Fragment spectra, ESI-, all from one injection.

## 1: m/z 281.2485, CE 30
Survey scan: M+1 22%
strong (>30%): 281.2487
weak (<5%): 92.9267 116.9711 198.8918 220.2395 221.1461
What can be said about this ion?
Composition C18H33O2-; not identified further. This scan alone may not settle the call. Retention 2.2 min.

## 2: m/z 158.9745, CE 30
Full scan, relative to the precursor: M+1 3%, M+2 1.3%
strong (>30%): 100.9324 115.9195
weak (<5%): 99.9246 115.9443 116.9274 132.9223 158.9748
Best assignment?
Likely inorganic or metal-containing ion. (p = 0.80). Retention 2.2 min.

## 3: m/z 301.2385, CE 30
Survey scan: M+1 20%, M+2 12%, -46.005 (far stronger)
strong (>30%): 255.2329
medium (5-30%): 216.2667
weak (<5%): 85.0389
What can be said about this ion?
Best ion formula, uncertain: C17H33O4-. (p = 0.68). Retention 2.2 min.
Annotated peaks: m/z 255.2329 C16H31O2- (loss of CH2O2)

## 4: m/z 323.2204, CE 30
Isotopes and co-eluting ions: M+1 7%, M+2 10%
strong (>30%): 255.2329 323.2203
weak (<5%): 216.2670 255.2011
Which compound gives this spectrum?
Ion C17H32NaO4-, likely [M+Na-2H]- of C17H34O4; structure open. This ion alone may not settle the call. (p = 0.72). Retention 2.2 min.
Annotated peaks: m/z 255.2329 C16H31O2- (loss of CHNaO2) | m/z 323.2203 C17H32NaO4- precursor

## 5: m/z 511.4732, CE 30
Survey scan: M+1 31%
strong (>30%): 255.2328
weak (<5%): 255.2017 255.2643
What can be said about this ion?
Best ion formula, uncertain: C32H63O4-. (p = 0.76). Retention 2.2 min.
Annotated peaks: m/z 255.2328 C16H31O2-

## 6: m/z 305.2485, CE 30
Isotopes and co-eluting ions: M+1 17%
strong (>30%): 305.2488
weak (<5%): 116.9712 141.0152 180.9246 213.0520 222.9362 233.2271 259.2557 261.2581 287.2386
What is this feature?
Composition C20H33O2-; not identified further. Retention 2.2 min.

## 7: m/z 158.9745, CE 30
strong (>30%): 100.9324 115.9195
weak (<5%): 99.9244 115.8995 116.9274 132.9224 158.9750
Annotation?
Likely inorganic or metal-containing ion. (p = 0.80). Retention 2.2 min.

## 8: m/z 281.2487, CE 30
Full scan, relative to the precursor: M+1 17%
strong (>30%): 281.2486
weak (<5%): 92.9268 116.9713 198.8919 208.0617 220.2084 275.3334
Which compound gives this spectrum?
Best ion formula, uncertain: C18H33O2-. Retention 2.2 min.

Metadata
Organism: Homo sapiens
MS platform: Thermo Q Exactive HF hybrid Orbitrap
Preparation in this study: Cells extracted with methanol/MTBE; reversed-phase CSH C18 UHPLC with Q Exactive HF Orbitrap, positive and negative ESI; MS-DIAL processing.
Sample: treatment: fatty acid supplementation; genotype: HADHA mutant; method: reversed phase C18, negative mode; time: 6 days; mass range: lowmz; material: iPSC-derived cardiomyocytes
Project: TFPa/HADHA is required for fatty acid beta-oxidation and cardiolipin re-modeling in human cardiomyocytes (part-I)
